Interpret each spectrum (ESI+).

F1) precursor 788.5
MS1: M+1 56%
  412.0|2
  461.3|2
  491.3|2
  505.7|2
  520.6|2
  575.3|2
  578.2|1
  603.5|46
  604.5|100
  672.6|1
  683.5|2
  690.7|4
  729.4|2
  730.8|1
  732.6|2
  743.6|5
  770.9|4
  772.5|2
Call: Tentative composition C42H79NO10P+. RT 74.3 min. Energy setting: 35.

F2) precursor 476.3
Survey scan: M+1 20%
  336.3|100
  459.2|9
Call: Tentative composition C23H43NO7P+. This scan alone may not settle the call. RT 74.2 min. Energy setting: 35.

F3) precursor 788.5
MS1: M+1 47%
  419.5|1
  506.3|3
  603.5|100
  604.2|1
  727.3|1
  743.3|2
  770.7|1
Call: Tentative composition C42H79NO10P+. This scan alone may not settle the call. RT 74.2 min. Energy setting: 35.

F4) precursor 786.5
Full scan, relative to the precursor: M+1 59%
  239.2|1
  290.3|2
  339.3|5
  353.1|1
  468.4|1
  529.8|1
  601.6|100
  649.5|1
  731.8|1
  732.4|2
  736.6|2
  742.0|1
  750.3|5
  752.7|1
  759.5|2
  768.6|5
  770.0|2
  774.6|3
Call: Tentative composition C42H77NO10P+. This scan alone may not settle the call. RT 72.7 min. Energy setting: 35.

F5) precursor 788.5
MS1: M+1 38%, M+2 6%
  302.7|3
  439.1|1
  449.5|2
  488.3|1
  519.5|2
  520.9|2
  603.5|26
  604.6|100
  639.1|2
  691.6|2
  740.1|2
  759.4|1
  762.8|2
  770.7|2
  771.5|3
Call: Ion C42H79NO10P+, likely [M+H]+ of C42H78NO10P; structure open. This scan alone may not settle the call. RT 72.6 min. Energy setting: 35.

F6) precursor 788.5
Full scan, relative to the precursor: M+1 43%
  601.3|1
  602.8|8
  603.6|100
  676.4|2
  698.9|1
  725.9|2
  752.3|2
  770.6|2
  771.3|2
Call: Tentative composition C42H79NO10P+. This scan alone may not settle the call. RT 74.6 min. Energy setting: 35.

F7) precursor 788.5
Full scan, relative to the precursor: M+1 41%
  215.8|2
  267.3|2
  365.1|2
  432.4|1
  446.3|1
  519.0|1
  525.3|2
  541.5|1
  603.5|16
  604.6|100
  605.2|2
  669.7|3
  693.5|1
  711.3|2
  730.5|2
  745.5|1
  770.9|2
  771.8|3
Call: Ion C42H79NO10P+, likely [M+H]+ of C42H78NO10P; structure open. This scan alone may not settle the call. RT 72.6 min. Energy setting: 35.

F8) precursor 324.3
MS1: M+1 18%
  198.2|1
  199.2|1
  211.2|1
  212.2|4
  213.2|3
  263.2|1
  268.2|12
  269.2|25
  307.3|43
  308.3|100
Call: Tentative composition C20H38NO2+. RT 74.4 min. Energy setting: 35.

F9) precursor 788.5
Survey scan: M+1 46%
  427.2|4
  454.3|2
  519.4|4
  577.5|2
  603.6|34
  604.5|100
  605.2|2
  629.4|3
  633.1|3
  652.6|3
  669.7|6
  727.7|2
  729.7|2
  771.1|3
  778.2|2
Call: Tentative composition C42H79NO10P+. RT 72.5 min. Energy setting: 35.

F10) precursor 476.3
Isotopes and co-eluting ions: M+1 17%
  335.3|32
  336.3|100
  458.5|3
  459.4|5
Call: Probably LPE 18:3, C23H42NO7P, as [M+H]+. RT 74.1 min. Energy setting: 35.

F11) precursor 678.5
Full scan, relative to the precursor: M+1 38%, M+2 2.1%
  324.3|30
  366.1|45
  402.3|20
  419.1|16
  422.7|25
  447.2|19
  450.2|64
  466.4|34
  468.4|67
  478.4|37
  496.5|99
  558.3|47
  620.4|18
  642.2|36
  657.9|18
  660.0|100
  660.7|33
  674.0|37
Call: Tentative composition C36H73NO8P+. RT 74.4 min. Energy setting: 35.

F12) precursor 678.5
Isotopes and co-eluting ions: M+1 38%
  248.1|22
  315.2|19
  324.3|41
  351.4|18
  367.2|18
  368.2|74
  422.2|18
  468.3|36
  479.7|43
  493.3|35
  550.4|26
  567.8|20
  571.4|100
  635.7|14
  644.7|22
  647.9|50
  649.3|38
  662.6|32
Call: Tentative composition C36H73NO8P+. RT 74.5 min. Energy setting: 35.

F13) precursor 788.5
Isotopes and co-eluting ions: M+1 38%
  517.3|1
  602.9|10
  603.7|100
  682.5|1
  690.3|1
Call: Tentative composition C42H79NO10P+. This scan alone may not settle the call. RT 74.6 min. Energy setting: 35.

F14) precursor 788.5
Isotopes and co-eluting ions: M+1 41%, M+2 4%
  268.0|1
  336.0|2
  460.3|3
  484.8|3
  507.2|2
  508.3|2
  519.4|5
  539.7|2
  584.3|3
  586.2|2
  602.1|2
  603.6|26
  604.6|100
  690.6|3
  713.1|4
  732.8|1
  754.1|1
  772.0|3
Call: Tentative composition C42H79NO10P+. This scan alone may not settle the call. RT 74.7 min. Energy setting: 35.

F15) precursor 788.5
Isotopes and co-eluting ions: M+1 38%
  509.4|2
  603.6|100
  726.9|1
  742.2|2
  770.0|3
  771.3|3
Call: Tentative composition C42H79NO10P+. This scan alone may not settle the call. RT 75.0 min. Energy setting: 35.

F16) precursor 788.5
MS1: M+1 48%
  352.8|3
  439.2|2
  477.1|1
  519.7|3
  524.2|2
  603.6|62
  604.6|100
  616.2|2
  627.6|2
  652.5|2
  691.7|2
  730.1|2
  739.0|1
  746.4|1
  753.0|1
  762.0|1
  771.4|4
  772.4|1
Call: Ion C42H79NO10P+, likely [M+H]+ of C42H78NO10P; structure open. This scan alone may not settle the call. RT 74.2 min. Energy setting: 35.

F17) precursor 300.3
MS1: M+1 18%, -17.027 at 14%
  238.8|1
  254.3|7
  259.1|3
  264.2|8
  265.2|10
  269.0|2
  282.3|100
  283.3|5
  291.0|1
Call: Tentative composition C18H38NO2+. RT 73.7 min. Energy setting: 35.

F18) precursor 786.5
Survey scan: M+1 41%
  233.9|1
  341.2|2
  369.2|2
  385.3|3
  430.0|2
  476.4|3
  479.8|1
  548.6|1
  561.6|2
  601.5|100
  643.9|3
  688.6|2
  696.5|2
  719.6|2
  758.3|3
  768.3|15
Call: Tentative composition C42H77NO10P+. This scan alone may not settle the call. RT 72.7 min. Energy setting: 35.

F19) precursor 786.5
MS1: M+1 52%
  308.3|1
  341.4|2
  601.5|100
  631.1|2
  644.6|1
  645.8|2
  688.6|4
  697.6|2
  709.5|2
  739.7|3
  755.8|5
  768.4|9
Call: Tentative composition C42H77NO10P+. RT 74.3 min. Energy setting: 35.

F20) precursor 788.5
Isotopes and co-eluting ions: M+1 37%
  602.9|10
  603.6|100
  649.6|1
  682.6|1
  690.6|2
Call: Ion C42H79NO10P+, likely [M+H]+ of C42H78NO10P; structure open. This scan alone may not settle the call. RT 75.0 min. Energy setting: 35.

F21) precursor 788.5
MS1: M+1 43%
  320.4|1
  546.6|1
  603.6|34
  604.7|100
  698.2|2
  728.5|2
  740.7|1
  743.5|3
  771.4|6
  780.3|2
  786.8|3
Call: Tentative composition C42H79NO10P+. This scan alone may not settle the call. RT 74.2 min. Energy setting: 35.

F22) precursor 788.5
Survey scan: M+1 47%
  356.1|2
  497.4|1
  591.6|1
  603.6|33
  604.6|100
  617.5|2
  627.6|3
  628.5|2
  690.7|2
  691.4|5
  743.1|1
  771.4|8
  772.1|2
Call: Ion C42H79NO10P+, likely [M+H]+ of C42H78NO10P; structure open. This scan alone may not settle the call. RT 74.7 min. Energy setting: 35.

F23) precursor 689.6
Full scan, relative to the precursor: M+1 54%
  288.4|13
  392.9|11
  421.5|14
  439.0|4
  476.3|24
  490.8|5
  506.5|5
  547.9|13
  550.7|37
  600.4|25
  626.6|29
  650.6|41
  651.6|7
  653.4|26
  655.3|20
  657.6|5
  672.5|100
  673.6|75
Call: Reads as inorganic or metal-containing ion. RT 73.5 min. Energy setting: 35.

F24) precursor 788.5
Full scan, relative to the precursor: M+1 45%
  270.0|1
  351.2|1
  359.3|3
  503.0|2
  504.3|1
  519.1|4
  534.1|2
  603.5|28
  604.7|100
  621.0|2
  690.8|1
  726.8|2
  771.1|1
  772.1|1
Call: Tentative composition C42H79NO10P+. This scan alone may not settle the call. RT 74.6 min. Energy setting: 35.

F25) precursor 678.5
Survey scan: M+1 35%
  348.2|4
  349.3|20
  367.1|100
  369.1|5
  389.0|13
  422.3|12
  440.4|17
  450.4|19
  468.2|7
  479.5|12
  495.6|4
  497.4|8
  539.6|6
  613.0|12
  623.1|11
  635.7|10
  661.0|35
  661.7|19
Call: Tentative composition C36H73NO8P+. RT 75.2 min. Energy setting: 35.

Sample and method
Listed for the study as a whole: food metagenome, blank sample
Mass spectrometer: LTQ-FT (Thermo Fisher Scientific)
This injection: organism: food metagenome; food: Bread
Study: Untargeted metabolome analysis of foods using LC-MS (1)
